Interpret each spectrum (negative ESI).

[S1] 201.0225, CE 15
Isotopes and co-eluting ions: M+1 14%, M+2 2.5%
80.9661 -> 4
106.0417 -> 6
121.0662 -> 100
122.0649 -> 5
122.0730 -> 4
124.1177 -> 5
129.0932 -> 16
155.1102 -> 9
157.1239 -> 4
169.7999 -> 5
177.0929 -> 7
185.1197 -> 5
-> Likely formula C8H10O4S ([M-H]-, ion C8H9O4S-). Class: Organic sulfuric acids and derivatives. A better scan would help confirm this. Retention time: 286 s.
Chance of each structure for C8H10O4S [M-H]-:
- 3-ethylphenyl sulfate, CCc1cccc(OS(=O)(=O)O)c1 14%
- 4-ethylphenyl hydrogen sulfate, CCc1ccc(OS(=O)(=O)O)cc1 12%
- none of these 74%
Annotated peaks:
- 80.9661 HO3S-
- 121.0662 C8H9O- (loss of SO3)

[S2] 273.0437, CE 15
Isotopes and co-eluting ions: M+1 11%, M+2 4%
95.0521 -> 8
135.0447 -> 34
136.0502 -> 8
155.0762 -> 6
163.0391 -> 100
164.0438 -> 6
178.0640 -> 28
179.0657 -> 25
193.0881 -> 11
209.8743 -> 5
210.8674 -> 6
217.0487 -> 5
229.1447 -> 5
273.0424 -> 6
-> Losses from the precursor: SO3 to 193.0881. Formula candidates: C11H13O6S- 0.70. Top candidate: [M-H]- of C11H14O6S. Under C11H13O6S-: fragment formulas: 193.0881 C11H13O3-, 163.0391 C9H7O3-, 135.0447 C8H7O2-. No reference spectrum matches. Retention time: 290 s.

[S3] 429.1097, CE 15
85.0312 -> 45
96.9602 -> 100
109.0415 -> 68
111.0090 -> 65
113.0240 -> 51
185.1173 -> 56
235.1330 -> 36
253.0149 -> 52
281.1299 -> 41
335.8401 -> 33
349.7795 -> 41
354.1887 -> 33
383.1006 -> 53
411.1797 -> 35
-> Formula candidates: C16H21N4O8S- 0.09. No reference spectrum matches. The spectrum may be mixed. Retention time: 299 s.

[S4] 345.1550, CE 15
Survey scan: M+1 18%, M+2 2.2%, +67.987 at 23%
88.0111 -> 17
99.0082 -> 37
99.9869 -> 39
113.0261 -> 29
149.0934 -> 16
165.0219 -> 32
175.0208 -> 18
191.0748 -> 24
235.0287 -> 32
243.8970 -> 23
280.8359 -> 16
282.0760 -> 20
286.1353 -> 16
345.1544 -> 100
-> Best ion formula, uncertain: C16H25O8-. Some main peaks are unassigned, so the spectrum may be mixed. Retention time: 301 s.

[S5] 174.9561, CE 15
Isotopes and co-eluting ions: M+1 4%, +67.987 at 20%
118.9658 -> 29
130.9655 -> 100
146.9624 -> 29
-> Composition CH5O6P2-; not identified further. A better scan would help confirm this. Retention time: 310 s.

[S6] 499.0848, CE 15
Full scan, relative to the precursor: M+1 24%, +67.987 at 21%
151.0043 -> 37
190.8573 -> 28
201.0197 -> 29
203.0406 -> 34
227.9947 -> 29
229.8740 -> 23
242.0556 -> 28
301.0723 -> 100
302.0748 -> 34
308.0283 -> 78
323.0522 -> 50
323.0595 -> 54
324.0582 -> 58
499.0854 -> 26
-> Composition C22H20NaO12-; not identified further. This ion alone may not settle the call. Retention time: 317 s.

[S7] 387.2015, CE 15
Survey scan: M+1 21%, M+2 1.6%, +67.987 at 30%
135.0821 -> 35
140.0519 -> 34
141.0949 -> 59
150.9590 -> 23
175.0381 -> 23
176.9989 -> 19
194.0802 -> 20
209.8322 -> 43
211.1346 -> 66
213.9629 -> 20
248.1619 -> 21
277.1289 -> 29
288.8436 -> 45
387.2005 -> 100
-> No formula scored well. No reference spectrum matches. Retention time: 319 s.

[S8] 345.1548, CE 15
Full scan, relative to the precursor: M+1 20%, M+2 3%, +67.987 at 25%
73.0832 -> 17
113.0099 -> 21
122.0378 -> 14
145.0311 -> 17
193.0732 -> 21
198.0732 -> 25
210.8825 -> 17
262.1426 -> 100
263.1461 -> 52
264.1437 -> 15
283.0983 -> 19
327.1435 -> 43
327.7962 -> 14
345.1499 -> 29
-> Likely formula C16H26O8 ([M-H]-, ion C16H25O8-). A better scan would help confirm this. Retention time: 327 s.
Annotated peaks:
- 113.0099 CH5O6-
- 193.0732 C7H13O6-
- 327.1435 C16H23O7- (loss of H2O)

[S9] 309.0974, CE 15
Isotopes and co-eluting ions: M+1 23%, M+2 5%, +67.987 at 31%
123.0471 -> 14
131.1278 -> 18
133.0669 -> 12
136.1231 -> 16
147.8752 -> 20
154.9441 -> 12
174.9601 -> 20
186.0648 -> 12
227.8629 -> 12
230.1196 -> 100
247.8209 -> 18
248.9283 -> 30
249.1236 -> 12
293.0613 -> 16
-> Best ion formula, uncertain: C15H17O7-. This ion alone may not settle the call. Some main peaks are unassigned, so the spectrum may be mixed. Retention time: 331 s.

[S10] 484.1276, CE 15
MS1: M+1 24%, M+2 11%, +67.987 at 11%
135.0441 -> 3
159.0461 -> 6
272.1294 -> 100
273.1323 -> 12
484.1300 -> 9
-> Formula candidates: C21H26NO10S- 0.59. Top candidate: [M-H]- of C21H27NO10S. Under C21H26NO10S-: main product ions: 272.1294 C16H18NO3-, 159.0461 C10H7O2-. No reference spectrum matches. Retention time: 333 s.

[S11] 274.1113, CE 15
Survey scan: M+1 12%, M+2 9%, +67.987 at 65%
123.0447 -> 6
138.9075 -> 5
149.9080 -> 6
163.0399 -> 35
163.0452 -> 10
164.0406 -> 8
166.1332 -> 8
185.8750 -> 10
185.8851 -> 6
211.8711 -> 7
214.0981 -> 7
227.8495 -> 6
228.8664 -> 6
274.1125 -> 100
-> Formula candidates: C12H20NO4S- 0.12. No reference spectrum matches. Retention time: 336 s.

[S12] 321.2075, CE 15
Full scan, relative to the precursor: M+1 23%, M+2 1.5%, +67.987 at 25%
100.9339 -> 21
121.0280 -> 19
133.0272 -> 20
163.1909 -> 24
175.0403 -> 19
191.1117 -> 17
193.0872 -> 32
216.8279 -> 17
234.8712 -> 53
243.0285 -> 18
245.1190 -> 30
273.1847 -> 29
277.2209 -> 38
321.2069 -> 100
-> Best ion formula, uncertain: C19H29O4-. A better scan would help confirm this. Some main peaks are unassigned, so the spectrum may be mixed. Retention time: 347 s.

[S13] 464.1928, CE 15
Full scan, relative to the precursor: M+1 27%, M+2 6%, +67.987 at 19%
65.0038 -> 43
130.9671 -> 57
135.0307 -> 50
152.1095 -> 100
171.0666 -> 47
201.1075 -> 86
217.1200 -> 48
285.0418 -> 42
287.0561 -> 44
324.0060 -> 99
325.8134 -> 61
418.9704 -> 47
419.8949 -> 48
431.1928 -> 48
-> No formula scored well. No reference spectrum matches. Retention time: 354 s.

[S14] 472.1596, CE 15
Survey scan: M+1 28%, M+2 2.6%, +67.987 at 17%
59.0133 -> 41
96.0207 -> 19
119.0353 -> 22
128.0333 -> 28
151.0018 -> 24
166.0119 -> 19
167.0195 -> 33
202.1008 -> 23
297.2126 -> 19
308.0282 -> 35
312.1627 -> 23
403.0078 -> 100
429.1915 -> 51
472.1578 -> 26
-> No formula scored well. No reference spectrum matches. Retention time: 355 s.

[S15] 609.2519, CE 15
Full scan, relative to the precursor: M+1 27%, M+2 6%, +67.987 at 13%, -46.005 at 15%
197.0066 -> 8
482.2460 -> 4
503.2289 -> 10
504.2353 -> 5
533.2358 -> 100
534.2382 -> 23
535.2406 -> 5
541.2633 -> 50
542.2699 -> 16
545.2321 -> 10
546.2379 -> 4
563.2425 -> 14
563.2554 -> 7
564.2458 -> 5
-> Best ion formula, uncertain: C28H42NaO13-. This ion alone may not settle the call. Retention time: 364 s.
Annotated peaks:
- 197.0066 C6H6NaO6-

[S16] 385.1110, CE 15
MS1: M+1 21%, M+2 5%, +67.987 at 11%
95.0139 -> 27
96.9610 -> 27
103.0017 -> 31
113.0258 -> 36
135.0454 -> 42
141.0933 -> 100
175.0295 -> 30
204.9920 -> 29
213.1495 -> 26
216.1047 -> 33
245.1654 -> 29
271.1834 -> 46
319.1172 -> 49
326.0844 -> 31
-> Best ion formula, uncertain: C15H22NaO10-. This ion alone may not settle the call. Retention time: 366 s.

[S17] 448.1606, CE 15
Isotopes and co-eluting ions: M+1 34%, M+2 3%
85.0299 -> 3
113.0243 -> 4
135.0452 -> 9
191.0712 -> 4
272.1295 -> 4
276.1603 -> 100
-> Formula candidates: C22H26NO9- 0.72. Top candidate: [M-H]- of C22H27NO9. Under C22H26NO9-: peaks explained: 276.1603 C16H22NO3-, 191.0712 C11H11O3-, 135.0452 C8H7O2-, 113.0243 C5H5O3-. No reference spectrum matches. Retention time: 367 s.

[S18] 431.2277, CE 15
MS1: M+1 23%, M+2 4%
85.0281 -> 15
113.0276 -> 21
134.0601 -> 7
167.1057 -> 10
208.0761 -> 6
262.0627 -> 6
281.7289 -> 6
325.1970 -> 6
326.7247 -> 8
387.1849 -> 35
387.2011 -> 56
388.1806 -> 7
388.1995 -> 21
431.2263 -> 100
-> Best ion formula, uncertain: C21H35O9-. A better scan would help confirm this. Retention time: 371 s.

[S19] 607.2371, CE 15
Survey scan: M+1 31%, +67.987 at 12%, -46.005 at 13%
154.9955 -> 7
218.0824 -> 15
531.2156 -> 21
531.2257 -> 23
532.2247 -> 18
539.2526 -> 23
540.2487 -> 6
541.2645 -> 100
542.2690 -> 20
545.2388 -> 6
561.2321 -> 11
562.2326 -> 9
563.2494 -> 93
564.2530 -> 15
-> Losses from the precursor: CO2 to 563.2494, CH2O2 to 561.2321. No formula scored well. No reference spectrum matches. Retention time: 375 s.

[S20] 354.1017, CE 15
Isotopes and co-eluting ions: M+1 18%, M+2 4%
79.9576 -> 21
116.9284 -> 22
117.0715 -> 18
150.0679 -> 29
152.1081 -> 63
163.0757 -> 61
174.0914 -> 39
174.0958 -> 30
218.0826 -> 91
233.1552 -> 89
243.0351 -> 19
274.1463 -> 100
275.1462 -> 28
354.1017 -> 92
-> Losses from the precursor: SO3 to 274.1463. No formula scored well. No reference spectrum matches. Retention time: 376 s.

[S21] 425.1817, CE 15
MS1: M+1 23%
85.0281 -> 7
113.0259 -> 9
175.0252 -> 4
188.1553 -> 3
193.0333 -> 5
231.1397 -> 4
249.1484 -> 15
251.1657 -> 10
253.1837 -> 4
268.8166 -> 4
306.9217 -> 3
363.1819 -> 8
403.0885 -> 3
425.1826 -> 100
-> Best ion formula, uncertain: C21H29O9-. Retention time: 378 s.

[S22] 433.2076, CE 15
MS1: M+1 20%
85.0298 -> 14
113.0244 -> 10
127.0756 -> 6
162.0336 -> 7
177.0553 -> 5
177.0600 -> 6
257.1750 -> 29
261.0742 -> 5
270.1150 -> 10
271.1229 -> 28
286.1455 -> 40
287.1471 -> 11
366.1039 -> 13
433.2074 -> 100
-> Best ion formula, uncertain: C20H33O10-. Retention time: 383 s.

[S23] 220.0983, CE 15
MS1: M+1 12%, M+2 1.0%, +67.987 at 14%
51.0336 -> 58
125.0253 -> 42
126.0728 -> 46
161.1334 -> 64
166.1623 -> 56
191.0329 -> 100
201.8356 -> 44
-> Composition C12H14NO3-; not identified further. A better scan would help confirm this. Some main peaks are unassigned, so the spectrum may be mixed. Retention time: 395 s.

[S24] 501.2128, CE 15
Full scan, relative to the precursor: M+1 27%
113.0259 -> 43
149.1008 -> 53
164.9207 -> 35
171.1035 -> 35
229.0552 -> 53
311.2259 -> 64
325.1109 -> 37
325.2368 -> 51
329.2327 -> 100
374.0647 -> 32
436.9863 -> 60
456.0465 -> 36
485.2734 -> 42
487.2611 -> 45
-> Best ion formula, uncertain: C25H34NaO9-. This ion alone may not settle the call. Some main peaks are unassigned, so the spectrum may be mixed. Retention time: 399 s.

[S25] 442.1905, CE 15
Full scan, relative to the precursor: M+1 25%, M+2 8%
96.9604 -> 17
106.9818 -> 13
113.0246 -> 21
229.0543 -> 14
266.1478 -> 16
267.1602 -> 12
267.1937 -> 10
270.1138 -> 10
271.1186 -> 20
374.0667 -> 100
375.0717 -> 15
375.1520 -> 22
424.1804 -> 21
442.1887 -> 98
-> Losses from the precursor: H2O to 424.1804. No formula scored well. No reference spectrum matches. Retention time: 399 s.

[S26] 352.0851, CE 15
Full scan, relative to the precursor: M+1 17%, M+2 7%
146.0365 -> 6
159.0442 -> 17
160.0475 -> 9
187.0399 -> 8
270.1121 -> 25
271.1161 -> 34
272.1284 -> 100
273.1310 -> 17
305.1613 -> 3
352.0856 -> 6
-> Likely formula C16H19NO6S ([M-H]-, ion C16H18NO6S-). A better scan would help confirm this. Retention time: 403 s.
Annotated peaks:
- 159.0442 C10H7O2-
- 187.0399 C11H7O3-
- 270.1121 C16H16NO3- (loss of H2O3S)
- 272.1284 C16H18NO3- (loss of SO3)
- 352.0856 precursor

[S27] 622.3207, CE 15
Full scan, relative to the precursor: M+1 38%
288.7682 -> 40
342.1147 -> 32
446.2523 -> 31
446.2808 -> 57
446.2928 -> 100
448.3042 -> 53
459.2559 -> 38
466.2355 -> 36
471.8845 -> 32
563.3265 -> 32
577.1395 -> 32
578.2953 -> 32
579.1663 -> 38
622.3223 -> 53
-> Losses from the precursor: C6H8O6 to 446.2928. No formula scored well. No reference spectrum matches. Retention time: 405 s.

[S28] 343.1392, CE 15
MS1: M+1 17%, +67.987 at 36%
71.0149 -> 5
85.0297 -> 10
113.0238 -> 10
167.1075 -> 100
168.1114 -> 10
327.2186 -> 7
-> Likely formula C16H24O8 ([M-H]-, ion C16H23O8-). A better scan would help confirm this. Retention time: 407 s.
Annotated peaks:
- 71.0149 C3H3O2-
- 85.0297 C4H5O2-
- 113.0238 C5H5O3-
- 167.1075 C10H15O2-

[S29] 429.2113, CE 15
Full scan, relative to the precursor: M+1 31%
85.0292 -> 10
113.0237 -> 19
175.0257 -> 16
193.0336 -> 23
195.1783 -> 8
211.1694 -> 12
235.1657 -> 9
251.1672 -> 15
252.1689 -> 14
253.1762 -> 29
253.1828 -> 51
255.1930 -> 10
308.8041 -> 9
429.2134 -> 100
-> Best ion formula, uncertain: C21H33O9-. A better scan would help confirm this. Retention time: 412 s.

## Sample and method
Instrument: Waters SYNAPT G2-S
